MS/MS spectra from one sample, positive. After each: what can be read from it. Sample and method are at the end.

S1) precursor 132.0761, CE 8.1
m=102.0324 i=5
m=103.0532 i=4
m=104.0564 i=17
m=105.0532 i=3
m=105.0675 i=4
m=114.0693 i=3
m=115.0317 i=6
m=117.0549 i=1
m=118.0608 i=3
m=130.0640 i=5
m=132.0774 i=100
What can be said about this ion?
Ion formula probably C4H10N3O2+. Retention time: 1.4 min.

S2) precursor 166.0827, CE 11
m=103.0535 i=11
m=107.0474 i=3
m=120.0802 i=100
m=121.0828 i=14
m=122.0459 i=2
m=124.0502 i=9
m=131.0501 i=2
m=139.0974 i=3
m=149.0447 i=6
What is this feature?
Unassigned. Retention time: 1.5 min.

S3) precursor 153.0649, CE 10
m=108.0441 i=14 C6H6NO+
m=109.0500 i=2
m=110.0588 i=1 C6H8NO+
m=114.0659 i=1
m=118.0277 i=1 C7H4NO+
m=120.0446 i=1
m=122.0192 i=5
m=127.0355 i=2
m=136.0370 i=2
m=137.0166 i=1
m=138.0429 i=1
m=153.0645 i=100 precursor
Annotation?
Tentatively N1-Methyl-2-pyridone-5-carboxamide, Cn1cc(C(N)=O)ccc1=O or a related isomer (C7H8N2O2, [M+H]+). This scan alone may not settle the call. Estimated probability 0.60. Retention time: 1.5 min.
Chance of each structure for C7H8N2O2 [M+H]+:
  N1-Methyl-2-pyridone-5-carboxamide, Cn1cc(C(N)=O)ccc1=O (43%)
  other (57%)

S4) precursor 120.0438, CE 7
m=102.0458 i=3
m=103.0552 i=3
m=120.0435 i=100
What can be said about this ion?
Composition C7H6NO+; not identified further. This ion alone may not settle the call. Retention time: 1.8 min.

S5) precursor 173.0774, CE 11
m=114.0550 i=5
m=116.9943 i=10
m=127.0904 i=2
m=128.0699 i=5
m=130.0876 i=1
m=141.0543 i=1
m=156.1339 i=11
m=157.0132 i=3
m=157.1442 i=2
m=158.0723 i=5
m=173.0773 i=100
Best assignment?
Small ions: 128.0699 C6H10NO2+. Retention time: 1.8 min.

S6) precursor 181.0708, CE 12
m=100.0750 i=4
m=103.9744 i=3
m=108.0550 i=3 C5H6N3+
m=109.0279 i=5
m=109.0746 i=2
m=110.0716 i=3
m=119.0477 i=2
m=120.0417 i=4
m=123.0177 i=3 C5H3N2O2+
m=124.0503 i=48 C5H6N3O+
m=125.0532 i=10
m=137.0829 i=4
m=137.0950 i=6
m=138.0655 i=26 C6H8N3O+
m=151.0873 i=2
m=162.0498 i=3
m=162.0984 i=2
m=163.0587 i=3
m=163.0756 i=2
m=164.0909 i=2
m=165.0985 i=3
m=181.0708 i=100 precursor
What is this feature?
Ion C7H9N4O2+, likely [M+H]+ of C7H8N4O2; structure open. Estimated probability 0.90. Retention time: 1.8 min.
Chance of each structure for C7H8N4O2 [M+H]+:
  Paraxanthine, Cn1c(O)nc2ncn(C)c2c1=O (34%)
  Theophylline, Cn1c(=O)c2[nH]cnc2n(C)c1=O (13%)
  Cn1c2ncnc-2c(O)n(C)c1=O (12%)
  other (41%)

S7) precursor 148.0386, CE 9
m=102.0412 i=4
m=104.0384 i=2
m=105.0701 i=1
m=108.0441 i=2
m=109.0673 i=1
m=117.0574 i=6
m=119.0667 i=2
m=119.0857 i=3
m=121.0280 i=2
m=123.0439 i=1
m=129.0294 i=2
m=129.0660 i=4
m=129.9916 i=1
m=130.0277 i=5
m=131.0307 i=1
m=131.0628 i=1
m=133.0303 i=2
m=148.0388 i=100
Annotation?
Ion formula probably C8H6NO2+. Retention time: 1.9 min.

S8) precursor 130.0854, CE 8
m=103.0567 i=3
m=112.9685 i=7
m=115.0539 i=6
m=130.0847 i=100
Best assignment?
Composition C6H12NO2+; not identified further. Retention time: 1.9 min.

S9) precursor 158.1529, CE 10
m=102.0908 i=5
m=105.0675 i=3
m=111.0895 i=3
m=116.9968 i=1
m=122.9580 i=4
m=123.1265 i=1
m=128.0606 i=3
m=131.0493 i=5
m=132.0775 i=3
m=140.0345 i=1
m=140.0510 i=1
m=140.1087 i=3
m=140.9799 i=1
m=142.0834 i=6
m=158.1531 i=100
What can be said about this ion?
Ion formula probably C9H20NO+. This scan alone may not settle the call. Retention time: 2.0 min.

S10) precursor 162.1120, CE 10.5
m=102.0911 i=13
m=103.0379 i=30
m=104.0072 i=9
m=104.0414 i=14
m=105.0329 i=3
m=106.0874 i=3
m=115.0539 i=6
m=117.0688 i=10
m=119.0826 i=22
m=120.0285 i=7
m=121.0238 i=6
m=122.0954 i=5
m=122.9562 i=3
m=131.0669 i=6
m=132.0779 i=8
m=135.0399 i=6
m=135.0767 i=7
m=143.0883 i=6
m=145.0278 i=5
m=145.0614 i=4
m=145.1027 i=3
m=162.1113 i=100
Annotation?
Ion formula probably C7H16NO3+. Retention time: 2.0 min.

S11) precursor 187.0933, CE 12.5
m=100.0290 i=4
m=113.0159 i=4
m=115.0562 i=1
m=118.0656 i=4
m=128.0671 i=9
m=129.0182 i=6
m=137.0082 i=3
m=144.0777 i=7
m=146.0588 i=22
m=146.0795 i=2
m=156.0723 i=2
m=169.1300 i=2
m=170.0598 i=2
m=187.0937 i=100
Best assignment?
Small ions: 146.0795 C6H12NO3+. Retention time: 2.4 min.

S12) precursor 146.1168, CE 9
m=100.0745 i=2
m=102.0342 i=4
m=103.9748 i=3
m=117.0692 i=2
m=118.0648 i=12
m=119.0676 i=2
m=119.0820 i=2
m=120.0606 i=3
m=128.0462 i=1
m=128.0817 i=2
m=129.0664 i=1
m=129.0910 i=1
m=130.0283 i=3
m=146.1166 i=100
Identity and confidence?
Ion formula probably C7H16NO2+. Retention time: 2.4 min.

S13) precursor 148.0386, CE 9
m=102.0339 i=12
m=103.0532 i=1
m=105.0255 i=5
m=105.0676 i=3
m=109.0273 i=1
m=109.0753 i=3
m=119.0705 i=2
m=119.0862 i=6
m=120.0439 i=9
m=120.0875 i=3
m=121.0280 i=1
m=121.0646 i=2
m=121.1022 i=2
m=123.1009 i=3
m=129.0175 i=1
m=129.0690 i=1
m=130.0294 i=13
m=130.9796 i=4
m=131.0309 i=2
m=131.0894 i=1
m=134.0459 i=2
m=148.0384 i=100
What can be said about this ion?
Ion C8H6NO2+, likely [M+H]+ of C8H5NO2; structure open. Retention time: 2.4 min.

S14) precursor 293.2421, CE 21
m=102.0906 i=6 C5H12NO+
m=142.1213 i=16 C8H16NO+
m=160.1324 i=100 C8H18NO2+
m=161.1346 i=4
What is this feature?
[M+H]+ of C14H32N2O4; best candidate, uncertain: Edetol, CC(O)CN(CCN(CC(C)O)CC(C)O)CC(C)O. Class: Organonitrogen compounds. Estimated probability 0.53. Retention time: 2.5 min.
Chance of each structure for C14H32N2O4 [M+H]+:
  Edetol, CC(O)CN(CCN(CC(C)O)CC(C)O)CC(C)O (53%)
  other (47%)

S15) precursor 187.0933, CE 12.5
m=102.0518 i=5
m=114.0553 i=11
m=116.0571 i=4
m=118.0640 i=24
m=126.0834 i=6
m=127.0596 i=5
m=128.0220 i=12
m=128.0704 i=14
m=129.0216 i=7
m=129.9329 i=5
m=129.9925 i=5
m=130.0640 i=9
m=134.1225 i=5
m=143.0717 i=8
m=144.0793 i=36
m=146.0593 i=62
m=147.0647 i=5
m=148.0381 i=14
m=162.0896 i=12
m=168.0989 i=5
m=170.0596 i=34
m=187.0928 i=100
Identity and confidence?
Small ions: 128.0704 C6H10NO2+, 118.0640 C8H8N+. Retention time: 2.6 min.

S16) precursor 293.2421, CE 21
m=102.0907 i=7 C5H12NO+
m=124.1119 i=2
m=142.1216 i=15 C8H16NO+
m=160.1323 i=100 C8H18NO2+
m=161.1353 i=4
m=293.2432 i=3 precursor
Which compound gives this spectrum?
[M+H]+ of C14H32N2O4; best candidate, uncertain: Edetol, CC(O)CN(CCN(CC(C)O)CC(C)O)CC(C)O. Class: Organonitrogen compounds. Estimated probability 0.53. Retention time: 2.7 min.
Chance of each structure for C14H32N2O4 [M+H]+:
  Edetol, CC(O)CN(CCN(CC(C)O)CC(C)O)CC(C)O (53%)
  other (47%)

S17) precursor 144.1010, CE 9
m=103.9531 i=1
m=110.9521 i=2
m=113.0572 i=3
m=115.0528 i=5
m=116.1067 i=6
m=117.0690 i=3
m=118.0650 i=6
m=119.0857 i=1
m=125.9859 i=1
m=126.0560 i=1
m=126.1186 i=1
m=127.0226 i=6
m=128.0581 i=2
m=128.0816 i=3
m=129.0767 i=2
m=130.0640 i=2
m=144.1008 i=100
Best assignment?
Ion formula probably C7H14NO2+. Retention time: 2.7 min.

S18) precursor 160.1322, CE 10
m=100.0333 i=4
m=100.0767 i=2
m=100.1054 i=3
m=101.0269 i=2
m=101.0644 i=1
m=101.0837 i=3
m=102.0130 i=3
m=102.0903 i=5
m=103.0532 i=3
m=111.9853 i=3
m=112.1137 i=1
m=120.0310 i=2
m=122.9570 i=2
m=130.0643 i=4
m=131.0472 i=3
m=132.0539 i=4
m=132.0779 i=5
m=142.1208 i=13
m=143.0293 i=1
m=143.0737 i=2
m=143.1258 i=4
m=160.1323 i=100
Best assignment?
Ion formula probably C8H18NO2+. May be an in-source fragment. Retention time: 2.8 min.

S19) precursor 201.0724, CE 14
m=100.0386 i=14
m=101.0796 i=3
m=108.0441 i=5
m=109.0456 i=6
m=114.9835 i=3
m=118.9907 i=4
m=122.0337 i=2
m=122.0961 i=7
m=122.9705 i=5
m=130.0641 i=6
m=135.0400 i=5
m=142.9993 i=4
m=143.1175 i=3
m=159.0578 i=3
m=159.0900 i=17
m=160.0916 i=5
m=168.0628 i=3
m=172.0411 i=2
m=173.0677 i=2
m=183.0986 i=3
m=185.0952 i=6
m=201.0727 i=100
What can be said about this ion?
Small ions: 122.0337 C5H4N3O+. Retention time: 2.8 min.

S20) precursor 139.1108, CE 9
m=105.0692 i=1 C8H9+
m=111.1144 i=1
m=119.0857 i=1
m=121.1008 i=9 C9H13+
m=139.1113 i=100 precursor
Which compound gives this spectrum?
Ion C9H15O+, likely [M+H]+ of C9H14O; structure open. Estimated probability 0.72. Retention time: 2.8 min.
Chance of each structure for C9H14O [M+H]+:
  Isophorone, CC1=CC(=O)CC(C)(C)C1 (15%)
  other (85%)

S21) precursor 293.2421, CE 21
m=100.0754 i=3
m=102.0909 i=4 C5H12NO+
m=142.1217 i=11 C8H16NO+
m=160.1324 i=100 C8H18NO2+
m=161.1361 i=6
Which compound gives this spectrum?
[M+H]+ of C14H32N2O4; best candidate, uncertain: Edetol, CC(O)CN(CCN(CC(C)O)CC(C)O)CC(C)O. Class: Organonitrogen compounds. Estimated probability 0.53. Retention time: 3.0 min.
Chance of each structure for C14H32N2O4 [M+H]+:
  Edetol, CC(O)CN(CCN(CC(C)O)CC(C)O)CC(C)O (53%)
  other (47%)

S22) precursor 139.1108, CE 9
m=105.0691 i=3 C8H9+
m=119.0857 i=1
m=121.0700 i=1
m=121.1009 i=5 C9H13+
m=122.0186 i=1
m=123.0643 i=2
m=139.1111 i=100 precursor
Identity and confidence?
Ion C9H15O+, likely [M+H]+ of C9H14O; structure open. This scan alone may not settle the call. Estimated probability 0.89. Retention time: 3.0 min.
Chance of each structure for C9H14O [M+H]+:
  CC(=O)C1CC=C(C)CC1 (11%)
  other (89%)

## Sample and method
Species: Homo sapiens
MS platform: Agilent 6550 QTOF
Method: RPLC positive mode
Clinical group: unexplained infertility
Material: follicular fluid
Sample: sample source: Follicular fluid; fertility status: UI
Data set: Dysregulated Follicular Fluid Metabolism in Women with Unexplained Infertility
